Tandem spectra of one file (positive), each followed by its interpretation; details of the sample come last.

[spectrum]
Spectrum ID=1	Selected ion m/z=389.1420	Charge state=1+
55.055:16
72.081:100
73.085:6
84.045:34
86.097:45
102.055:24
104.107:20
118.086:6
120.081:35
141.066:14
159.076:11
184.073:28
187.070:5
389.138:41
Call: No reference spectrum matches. No formula scored well. Low-mass fragments fit 118.086 C5H12NO2+, 104.107 C5H14NO+, 102.055 C4H8NO2+, 86.097 C5H12N+, 84.045 C4H6NO+, 72.081 C4H10N+, 55.055 C4H7+. RT = 213 s

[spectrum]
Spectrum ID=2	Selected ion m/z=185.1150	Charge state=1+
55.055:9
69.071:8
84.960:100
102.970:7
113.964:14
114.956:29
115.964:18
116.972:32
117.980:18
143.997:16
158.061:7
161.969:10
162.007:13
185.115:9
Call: Reads as inorganic or metal-containing ion. A better scan would help confirm this. RT = 214 s

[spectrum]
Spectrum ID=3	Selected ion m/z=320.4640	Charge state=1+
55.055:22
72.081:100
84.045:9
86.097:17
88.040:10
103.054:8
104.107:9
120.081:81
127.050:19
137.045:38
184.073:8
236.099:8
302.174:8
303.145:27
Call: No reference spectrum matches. No formula scored well. Low-mass fragments fit 104.107 C5H14NO+, 103.054 C8H7+, 88.040 C3H6NO2+, 86.097 C5H12N+, 84.045 C4H6NO+, 72.081 C4H10N+, 55.055 C4H7+. RT = 214 s

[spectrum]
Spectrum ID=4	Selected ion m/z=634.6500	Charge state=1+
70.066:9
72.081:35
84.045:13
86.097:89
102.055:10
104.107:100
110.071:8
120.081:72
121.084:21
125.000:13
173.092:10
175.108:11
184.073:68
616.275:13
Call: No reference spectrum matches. Candidate ion formulas, none certain: C42H84NO2+, score 0.52. Assuming C42H84NO2+: peaks explained: 120.081 C8H10N+, 104.107 C5H14NO+, 102.055 C4H8NO2+, 86.097 C5H12N+, 84.045 C4H6NO+, 72.081 C4H10N+, 70.066 C4H8N+. RT = 214 s

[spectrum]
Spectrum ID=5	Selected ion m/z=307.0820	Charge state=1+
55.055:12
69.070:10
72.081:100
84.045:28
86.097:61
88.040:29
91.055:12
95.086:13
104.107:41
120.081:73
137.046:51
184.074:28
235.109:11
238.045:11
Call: Ion formula probably C16H11N4O3+. The call may need more than this one scan. RT = 214 s

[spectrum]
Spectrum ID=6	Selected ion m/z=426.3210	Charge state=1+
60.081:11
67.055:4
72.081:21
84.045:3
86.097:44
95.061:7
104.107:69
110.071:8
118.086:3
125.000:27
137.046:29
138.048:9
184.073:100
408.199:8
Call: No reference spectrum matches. No formula scored well. Low-mass fragments fit 104.107 C5H14NO+, 95.061 C5H7N2+, 86.097 C5H12N+, 72.081 C4H10N+, 60.081 C3H10N+. RT = 215 s

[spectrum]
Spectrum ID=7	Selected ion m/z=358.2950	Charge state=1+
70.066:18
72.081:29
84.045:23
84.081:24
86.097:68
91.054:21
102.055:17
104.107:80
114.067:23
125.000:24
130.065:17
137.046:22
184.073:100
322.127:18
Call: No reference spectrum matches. No formula scored well. Low-mass fragments fit 104.107 C5H14NO+, 102.055 C4H8NO2+, 91.054 C7H7+, 86.097 C5H12N+, 84.081 C5H10N+, 84.045 C4H6NO+, 72.081 C4H10N+, 70.066 C4H8N+. RT = 215 s

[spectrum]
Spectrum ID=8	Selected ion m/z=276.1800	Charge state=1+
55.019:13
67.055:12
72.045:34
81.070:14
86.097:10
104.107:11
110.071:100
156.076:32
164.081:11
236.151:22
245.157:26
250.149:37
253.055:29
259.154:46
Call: Ion formula C13H26NO5+; adduct and structure open. A better scan would help confirm this. RT = 215 s

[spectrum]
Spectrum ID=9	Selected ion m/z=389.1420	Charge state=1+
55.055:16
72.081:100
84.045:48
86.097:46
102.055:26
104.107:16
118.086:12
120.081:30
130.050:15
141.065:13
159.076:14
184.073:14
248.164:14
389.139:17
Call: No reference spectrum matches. No formula scored well. Low-mass fragments fit 118.086 C5H12NO2+, 104.107 C5H14NO+, 102.055 C4H8NO2+, 86.097 C5H12N+, 84.045 C4H6NO+, 72.081 C4H10N+, 55.055 C4H7+. RT = 215 s

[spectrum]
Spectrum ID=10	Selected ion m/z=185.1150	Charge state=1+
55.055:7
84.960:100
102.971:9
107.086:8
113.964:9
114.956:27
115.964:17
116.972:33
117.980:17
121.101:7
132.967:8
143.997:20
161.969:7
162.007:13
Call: Reads as inorganic or metal-containing ion. A better scan would help confirm this. RT = 215 s

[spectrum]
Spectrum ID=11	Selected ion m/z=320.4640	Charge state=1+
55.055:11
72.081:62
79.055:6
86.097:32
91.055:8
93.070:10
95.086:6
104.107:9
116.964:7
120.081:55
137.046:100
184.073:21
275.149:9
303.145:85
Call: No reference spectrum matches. No formula scored well. Low-mass fragments fit 104.107 C5H14NO+, 95.086 C7H11+, 93.070 C7H9+, 91.055 C7H7+, 86.097 C5H12N+, 79.055 C6H7+, 72.081 C4H10N+, 55.055 C4H7+. RT = 215 s

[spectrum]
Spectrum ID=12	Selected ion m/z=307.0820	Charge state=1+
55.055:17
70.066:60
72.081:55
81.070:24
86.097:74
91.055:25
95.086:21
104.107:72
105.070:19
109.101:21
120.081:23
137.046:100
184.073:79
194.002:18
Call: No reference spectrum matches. No formula scored well. Low-mass fragments fit 120.081 C8H10N+, 109.101 C8H13+, 105.070 C8H9+, 104.107 C5H14NO+, 95.086 C7H11+, 91.055 C7H7+, 86.097 C5H12N+, 81.070 C6H9+, 72.081 C4H10N+, 70.066 C4H8N+, 55.055 C4H7+. RT = 216 s

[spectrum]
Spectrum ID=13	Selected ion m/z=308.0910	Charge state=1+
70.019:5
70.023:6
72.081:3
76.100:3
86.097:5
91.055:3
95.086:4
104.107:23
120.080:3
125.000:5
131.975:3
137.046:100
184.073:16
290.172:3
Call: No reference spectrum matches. Candidate ion formulas, none certain: C10H18N3O6S+, score 0.22. Low-mass fragments fit 104.107 C5H14NO+. RT = 216 s

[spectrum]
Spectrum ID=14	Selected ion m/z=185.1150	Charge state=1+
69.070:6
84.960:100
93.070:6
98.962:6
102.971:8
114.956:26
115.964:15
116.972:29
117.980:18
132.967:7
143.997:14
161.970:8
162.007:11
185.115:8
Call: Reads as inorganic or metal-containing ion. A better scan would help confirm this. RT = 217 s

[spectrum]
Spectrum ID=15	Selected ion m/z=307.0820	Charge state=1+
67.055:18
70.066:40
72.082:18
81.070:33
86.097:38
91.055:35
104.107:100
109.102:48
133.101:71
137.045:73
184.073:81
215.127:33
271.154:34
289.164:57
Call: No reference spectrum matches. No formula scored well. Low-mass fragments fit 109.102 C8H13+, 104.107 C5H14NO+, 91.055 C7H7+, 86.097 C5H12N+, 81.070 C6H9+, 72.082 C4H10N+, 70.066 C4H8N+, 67.055 C5H7+. RT = 217 s

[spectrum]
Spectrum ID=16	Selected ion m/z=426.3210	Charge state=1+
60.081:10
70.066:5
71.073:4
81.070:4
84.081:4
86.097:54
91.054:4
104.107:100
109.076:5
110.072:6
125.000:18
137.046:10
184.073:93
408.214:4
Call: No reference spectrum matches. No formula scored well. Low-mass fragments fit 104.107 C5H14NO+, 86.097 C5H12N+, 70.066 C4H8N+, 60.081 C3H10N+. RT = 218 s

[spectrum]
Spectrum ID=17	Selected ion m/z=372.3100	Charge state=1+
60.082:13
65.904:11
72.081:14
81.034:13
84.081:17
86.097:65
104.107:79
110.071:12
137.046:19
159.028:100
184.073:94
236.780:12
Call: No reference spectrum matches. No formula scored well. Low-mass fragments fit 104.107 C5H14NO+, 86.097 C5H12N+, 84.081 C5H10N+, 72.081 C4H10N+, 60.082 C3H10N+. RT = 218 s

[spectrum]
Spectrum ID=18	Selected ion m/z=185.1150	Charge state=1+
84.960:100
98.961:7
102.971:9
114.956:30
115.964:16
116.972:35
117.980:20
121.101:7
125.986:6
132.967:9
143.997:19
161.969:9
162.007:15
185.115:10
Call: Reads as inorganic or metal-containing ion. A better scan would help confirm this. RT = 218 s

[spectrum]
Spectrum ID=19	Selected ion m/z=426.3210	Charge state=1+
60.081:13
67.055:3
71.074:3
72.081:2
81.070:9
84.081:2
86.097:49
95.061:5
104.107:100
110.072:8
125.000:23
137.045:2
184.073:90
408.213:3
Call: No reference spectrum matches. No formula scored well. Low-mass fragments fit 104.107 C5H14NO+, 95.061 C5H7N2+, 86.097 C5H12N+, 81.070 C6H9+, 60.081 C3H10N+. RT = 219 s

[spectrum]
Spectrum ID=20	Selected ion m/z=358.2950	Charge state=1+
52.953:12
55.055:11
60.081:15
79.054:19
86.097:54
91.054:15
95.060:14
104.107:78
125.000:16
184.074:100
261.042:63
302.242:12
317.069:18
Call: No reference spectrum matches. No formula scored well. Low-mass fragments fit 104.107 C5H14NO+, 91.054 C7H7+, 86.097 C5H12N+, 79.054 C6H7+, 60.081 C3H10N+, 55.055 C4H7+. RT = 219 s

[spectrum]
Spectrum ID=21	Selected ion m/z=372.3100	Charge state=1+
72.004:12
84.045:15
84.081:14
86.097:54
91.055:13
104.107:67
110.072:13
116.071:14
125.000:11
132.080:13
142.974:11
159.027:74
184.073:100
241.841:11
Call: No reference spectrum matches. No formula scored well. Low-mass fragments fit 116.071 C5H10NO2+, 104.107 C5H14NO+, 91.055 C7H7+, 86.097 C5H12N+, 84.081 C5H10N+, 84.045 C4H6NO+. RT = 219 s

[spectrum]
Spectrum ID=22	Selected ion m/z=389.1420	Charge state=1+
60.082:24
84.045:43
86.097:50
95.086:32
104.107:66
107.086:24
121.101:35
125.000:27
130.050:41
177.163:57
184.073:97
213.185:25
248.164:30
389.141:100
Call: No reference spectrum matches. No formula scored well. Low-mass fragments fit 104.107 C5H14NO+, 95.086 C7H11+, 86.097 C5H12N+, 84.045 C4H6NO+, 60.082 C3H10N+. RT = 219 s

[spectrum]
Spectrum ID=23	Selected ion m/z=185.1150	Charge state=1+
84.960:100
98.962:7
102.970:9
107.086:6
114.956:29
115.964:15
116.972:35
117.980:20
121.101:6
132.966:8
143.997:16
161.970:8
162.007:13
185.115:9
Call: Reads as inorganic or metal-containing ion. A better scan would help confirm this. RT = 219 s

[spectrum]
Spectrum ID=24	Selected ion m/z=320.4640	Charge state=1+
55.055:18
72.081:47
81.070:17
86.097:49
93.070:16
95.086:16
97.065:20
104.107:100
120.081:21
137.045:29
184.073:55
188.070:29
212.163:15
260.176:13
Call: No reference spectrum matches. No formula scored well. Low-mass fragments fit 104.107 C5H14NO+, 95.086 C7H11+, 93.070 C7H9+, 86.097 C5H12N+, 81.070 C6H9+, 72.081 C4H10N+, 55.055 C4H7+. RT = 220 s

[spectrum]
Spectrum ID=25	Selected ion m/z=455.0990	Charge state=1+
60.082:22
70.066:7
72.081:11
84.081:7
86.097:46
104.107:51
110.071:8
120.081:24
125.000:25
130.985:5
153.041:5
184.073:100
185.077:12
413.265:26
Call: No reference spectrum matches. No formula scored well. Low-mass fragments fit 120.081 C8H10N+, 104.107 C5H14NO+, 86.097 C5H12N+, 84.081 C5H10N+, 72.081 C4H10N+, 70.066 C4H8N+, 60.082 C3H10N+. RT = 220 s

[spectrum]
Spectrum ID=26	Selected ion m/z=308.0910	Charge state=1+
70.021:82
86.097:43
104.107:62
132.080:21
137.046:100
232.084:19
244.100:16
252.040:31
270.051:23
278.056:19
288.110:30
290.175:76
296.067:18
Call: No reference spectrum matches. No formula scored well. Low-mass fragments fit 104.107 C5H14NO+, 86.097 C5H12N+. RT = 220 s

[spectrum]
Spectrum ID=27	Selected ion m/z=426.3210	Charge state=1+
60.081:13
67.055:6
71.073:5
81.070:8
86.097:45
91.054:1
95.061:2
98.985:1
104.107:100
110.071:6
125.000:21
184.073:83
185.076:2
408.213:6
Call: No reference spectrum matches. No formula scored well. Low-mass fragments fit 104.107 C5H14NO+, 86.097 C5H12N+, 81.070 C6H9+, 67.055 C5H7+, 60.081 C3H10N+. RT = 220 s

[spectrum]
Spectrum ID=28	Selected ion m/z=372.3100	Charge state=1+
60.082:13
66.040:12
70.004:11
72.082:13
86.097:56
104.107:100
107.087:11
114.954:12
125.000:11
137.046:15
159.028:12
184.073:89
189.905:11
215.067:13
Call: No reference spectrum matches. No formula scored well. Low-mass fragments fit 107.087 C8H11+, 104.107 C5H14NO+, 86.097 C5H12N+, 72.082 C4H10N+, 60.082 C3H10N+. RT = 221 s

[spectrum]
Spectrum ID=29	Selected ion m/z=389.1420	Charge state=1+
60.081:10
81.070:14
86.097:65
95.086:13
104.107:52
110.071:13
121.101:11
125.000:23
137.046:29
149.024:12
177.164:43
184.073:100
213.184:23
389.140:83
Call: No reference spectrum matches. No formula scored well. Low-mass fragments fit 121.101 C9H13+, 104.107 C5H14NO+, 95.086 C7H11+, 86.097 C5H12N+, 81.070 C6H9+, 60.081 C3H10N+. RT = 221 s

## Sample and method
Source: Papio
Mass spectrometer: Q Exactive
Preparation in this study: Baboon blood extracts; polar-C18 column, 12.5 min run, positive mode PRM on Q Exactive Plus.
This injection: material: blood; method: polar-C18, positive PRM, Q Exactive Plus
Title: Massive UTEP BB Pos PRM 04192019
